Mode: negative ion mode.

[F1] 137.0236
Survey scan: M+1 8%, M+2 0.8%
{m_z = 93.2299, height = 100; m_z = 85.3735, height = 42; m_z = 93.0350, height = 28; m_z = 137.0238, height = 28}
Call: Composition C7H5O3-; not identified further. A better scan would help confirm this. Much of the strong signal is not assigned to this ion. tR 296 s. Energy setting: 15.

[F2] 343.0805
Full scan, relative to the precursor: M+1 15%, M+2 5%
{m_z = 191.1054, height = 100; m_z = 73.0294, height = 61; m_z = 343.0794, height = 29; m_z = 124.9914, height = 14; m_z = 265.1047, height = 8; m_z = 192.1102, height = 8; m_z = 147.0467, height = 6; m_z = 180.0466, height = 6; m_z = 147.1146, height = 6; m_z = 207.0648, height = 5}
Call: Ranked ion formulas (unconfirmed): C12H16N4O6P- 0.29. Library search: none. tR 307 s. Energy setting: 15.

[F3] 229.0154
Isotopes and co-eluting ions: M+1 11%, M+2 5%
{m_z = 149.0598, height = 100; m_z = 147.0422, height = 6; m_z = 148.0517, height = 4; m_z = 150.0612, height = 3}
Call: Ion C9H9O5S-, likely [M-H]- of C9H10O5S; structure open. A better scan would help confirm this. Estimated probability 0.92. tR 309 s. Energy setting: 15.
Annotated peaks: 149.0598 C9H9O2- (loss of SO3)
Candidates for C9H10O5S [M-H]-, with the chance of each: [2-hydroxy-5-(prop-2-en-1-yl)phenyl]oxidanesulfonic acid, C=CCc1ccc(O)c(OS(=O)(=O)O)c1 (0.28); 4-allylpyrocatechol sulfate, C=CCc1ccc(OS(=O)(=O)O)c(O)c1 (0.13); none of these (0.59)

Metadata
Acquired on: Waters SYNAPT G2-S
